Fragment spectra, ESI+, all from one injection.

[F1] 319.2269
81.0701 [0.12] [C6H9+] 105.0699 [0.19] [C8H9+] 107.0856 [0.16] [C8H11+] 109.1013 [0.17] [C8H13+] 115.0754 [0.18] [C6H11O2+] 119.0856 [0.14] [C9H11+] 129.0183 [0.77] 131.0855 [0.21] 143.0340 [0.24] 143.0856 [0.15] [C11H11+] 145.1012 [0.17] 147.1169 [0.13] [C11H15+] 149.0962 [0.12] [C10H13O+] 157.1013 [0.15] [C12H13+] 185.0812 [0.43] 185.1326 [0.21] [C14H17+] 195.1171 [0.14] 199.1483 [0.19] [C15H19+] 209.1328 [0.25] 213.1275 [0.14] 227.1432 [0.51] 255.1381 [0.23] 255.2107 [0.23] [C19H27+ loss of CH2O2 + H2O] 259.1695 [0.25] [C17H23O2+ loss of C3H8O] 273.2212 [0.19] [C19H29O+ loss of CH2O2] 287.1642 [0.25] 301.2158 [0.17] [C20H29O2+ loss of H2O] 319.2267 [1.00] [precursor]
ID: Composition C20H31O3+; not identified further. Estimated probability 0.99. Observed at 10.4 min.

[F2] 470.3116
83.0493 [0.23] [C5H7O+] 95.0856 [0.23] [C7H11+] 105.0699 [0.24] [C8H9+] 107.0856 [0.21] [C8H11+] 109.1013 [0.51] [C8H13+] 119.0857 [0.25] [C9H11+] 131.0856 [0.30] 143.0858 [0.27] [C11H11+] 145.1012 [0.33] 157.1013 [0.35] [C12H13+] 159.1170 [0.26] [C12H15+] 169.1013 [0.28] [C13H13+] 171.1168 [0.28] [C13H15+] 183.1170 [0.36] [C14H15+] 185.1325 [0.24] [C14H17+] 195.1171 [0.33] [C15H15+] 197.1326 [0.32] [C15H17+] 209.1331 [0.28] [C16H17+] 213.1278 [0.22] [C15H17O+] 251.1796 [0.39] [C19H23+] 253.1594 [0.27] [C18H21O+] 269.1898 [0.32] 279.1744 [0.46] 297.1848 [1.00] 329.2110 [0.34] 378.2450 [0.24] 410.2722 [0.26] 438.2656 [0.46]
ID: Tentative composition C25H44NO7+. Estimated probability 0.56. Observed at 10.4 min.

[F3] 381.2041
81.0701 [0.04] [C6H9+] 93.0699 [0.02] [C7H9+] 95.0856 [0.03] [C7H11+] 105.0699 [0.03] [C8H9+] 107.0856 [0.06] [C8H11+] 109.1013 [0.26] [C8H13+] 119.0857 [0.03] [C9H11+] 121.1013 [0.03] [C9H13+] 131.0856 [0.03] 133.1013 [0.03] [C10H13+] 145.1012 [0.04] 157.1014 [0.03] [C12H13+] 159.1170 [0.03] [C12H15+] 171.1169 [0.03] [C13H15+] 173.1326 [0.04] [C13H17+] 187.1481 [0.03] [C14H19+] 191.1070 [0.03] [C12H15O2+] 197.1328 [0.04] [C15H17+] 215.1434 [0.03] [C15H19O+] 243.1383 [0.02] [C16H19O2+] 253.1950 [0.03] [C19H25+] 271.2055 [0.06] [C19H27O+] 299.2002 [0.06] [C20H27O2+ loss of C2H3NaO2] 321.1826 [0.12] [C20H26NaO2+ loss of C2H4O2] 340.1972 [0.05] 345.2039 [0.07] 349.2382 [0.05] 381.2042 [1.00] [precursor]
ID: Tentative composition C22H30NaO4+. Estimated probability 0.81. Observed at 10.5 min.

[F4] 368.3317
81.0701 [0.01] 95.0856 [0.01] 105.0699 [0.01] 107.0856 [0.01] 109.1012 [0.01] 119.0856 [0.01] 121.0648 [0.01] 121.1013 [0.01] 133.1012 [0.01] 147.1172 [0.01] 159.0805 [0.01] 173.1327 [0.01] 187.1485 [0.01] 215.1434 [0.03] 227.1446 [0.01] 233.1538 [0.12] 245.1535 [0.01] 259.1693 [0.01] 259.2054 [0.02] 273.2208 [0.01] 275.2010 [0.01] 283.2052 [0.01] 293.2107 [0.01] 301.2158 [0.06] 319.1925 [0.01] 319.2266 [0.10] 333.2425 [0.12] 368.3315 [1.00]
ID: Low-mass fragments fit 173.1327 C13H17+, 147.1172 C11H15+, 133.1012 C10H13+, 121.0648 C8H9O+, 119.0856 C9H11+, 109.1012 C8H13+, 107.0856 C8H11+, 105.0699 C8H9+, 95.0856 C7H11+, 81.0701 C6H9+. Observed at 10.5 min.

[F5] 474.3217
81.0701 [0.33] [C6H9+] 93.0700 [0.29] [C7H9+] 95.0857 [0.40] [C7H11+] 100.0758 [0.35] [C5H10NO+] 105.0700 [0.33] [C8H9+] 107.0856 [0.40] [C8H11+] 109.1013 [0.68] [C8H13+] 112.0758 [0.43] [C6H10NO+] 115.0755 [0.65] [C6H11O2+] 119.0858 [0.29] [C9H11+] 133.1013 [0.35] [C10H13+] 145.1014 [0.38] 155.0855 [0.34] [C12H11+] 157.1012 [0.33] [C12H13+] 159.1173 [0.38] [C12H15+] 169.1013 [0.65] [C13H13+] 171.1170 [0.32] [C13H15+] 173.1327 [0.30] [C13H17+] 183.1170 [0.27] [C14H15+] 199.1485 [0.28] [C15H19+] 255.2112 [0.33] [C19H27+] 260.1281 [0.72] [C15H18NO3+] 382.2764 [0.67] 400.2858 [0.92] [C25H38NO3+ loss of C3H6O2] 410.2721 [0.44] 414.3020 [0.64] [C26H40NO3+ loss of C2H4O2] 432.3116 [1.00] [C26H42NO4+ loss of C2H2O] 442.3028 [0.49]
ID: Tentative composition C28H44NO5+. Estimated probability 0.81. Observed at 10.5 min.

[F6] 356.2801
81.0701 [0.04] [C6H9+] 85.0649 [0.02] 95.0856 [0.03] 105.0700 [0.12] [C8H9+] 115.0754 [0.31] [C6H11O2+] 119.0856 [0.30] [C9H11+] 133.1013 [0.04] 143.0856 [0.04] 145.1013 [0.06] 147.1169 [0.04] 151.1118 [0.03] 157.1012 [0.03] 159.1170 [0.04] [C12H15+] 161.1326 [0.03] 169.1013 [0.22] [C13H13+] 183.1171 [0.08] [C14H15+] 187.1121 [0.03] 197.1326 [0.04] 201.1640 [0.09] 225.1641 [0.56] [C17H21+] 229.1590 [0.04] 243.1745 [1.00] [C17H23O+] 247.1693 [0.02] 257.1536 [0.04] 275.1667 [0.02] 275.2004 [0.51] [C18H27O2+ loss of C2H11NO2] 289.1802 [0.03] 307.1909 [0.04]
ID: Composition C20H38NO4+; not identified further. A better scan would help confirm this. Estimated probability 0.93. Observed at 10.6 min.

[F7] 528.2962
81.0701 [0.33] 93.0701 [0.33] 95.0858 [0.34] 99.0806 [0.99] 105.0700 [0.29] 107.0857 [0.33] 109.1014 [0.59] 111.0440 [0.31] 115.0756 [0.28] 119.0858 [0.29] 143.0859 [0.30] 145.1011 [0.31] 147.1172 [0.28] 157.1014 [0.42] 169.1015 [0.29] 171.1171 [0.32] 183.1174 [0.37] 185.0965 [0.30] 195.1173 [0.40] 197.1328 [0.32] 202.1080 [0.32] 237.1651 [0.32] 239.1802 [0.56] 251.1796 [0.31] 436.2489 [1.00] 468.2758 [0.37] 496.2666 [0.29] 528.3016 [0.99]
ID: Losses from the precursor: C2H4O2 to 468.2758. Ranked ion formulas (unconfirmed): C30H42NO7+ 0.87. Assuming C30H42NO7+: fragment formulas: 468.2758 C28H38NO5+, 436.2489 C27H34NO4+, 251.1796 C19H23+, 239.1802 C18H23+, 202.1080 C9H16NO4+, 197.1328 C15H17+, 195.1173 C15H15+, 185.0965 C13H13O+, 183.1174 C14H15+, 171.1171 C13H15+, 169.1015 C13H13+, 157.1014 C12H13+, 147.1172 C11H15+, 143.0859 C11H11+, 119.0858 C9H11+, 115.0756 C6H11O2+, 111.0440 C6H7O2+, 109.1014 C8H13+, 107.0857 C8H11+, 105.0700 C8H9+, 99.0806 C6H11O+, 95.0858 C7H11+, 93.0701 C7H9+, 81.0701 C6H9+. Observed at 10.6 min.

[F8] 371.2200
81.0701 [0.04] [C6H9+] 85.1014 [0.04] [C6H13+] 89.0598 [0.07] 93.0699 [0.04] [C7H9+] 95.0856 [0.04] [C7H11+] 105.0700 [0.04] [C8H9+] 107.0857 [0.06] [C8H11+] 109.1013 [0.06] [C8H13+] 121.0649 [0.14] [C8H9O+] 122.0682 [0.08] 131.0856 [0.03] 133.0861 [0.04] 145.1012 [0.04] 157.1013 [0.04] [C12H13+] 165.0912 [0.09] [C10H13O2+] 166.0947 [0.07] 169.1013 [0.04] [C13H13+] 171.1168 [0.03] [C13H15+] 181.1013 [0.05] [C14H13+] 183.1169 [0.04] [C14H15+] 195.1172 [0.07] [C15H15+] 209.1330 [0.05] 227.1274 [0.12] [C12H19O4+] 228.1315 [0.16] 251.1797 [0.06] [C19H23+] 279.1742 [0.09] [C20H23O+ loss of CH9NaO3] 311.1994 [0.09] [C19H28NaO2+ loss of C2H4O2] 371.2195 [1.00] [precursor]
ID: Tentative composition C21H32NaO4+. Estimated probability 0.72. Observed at 10.7 min.

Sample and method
Source given for the study: environmental samples
Acquired on: Q Exactive
Preparation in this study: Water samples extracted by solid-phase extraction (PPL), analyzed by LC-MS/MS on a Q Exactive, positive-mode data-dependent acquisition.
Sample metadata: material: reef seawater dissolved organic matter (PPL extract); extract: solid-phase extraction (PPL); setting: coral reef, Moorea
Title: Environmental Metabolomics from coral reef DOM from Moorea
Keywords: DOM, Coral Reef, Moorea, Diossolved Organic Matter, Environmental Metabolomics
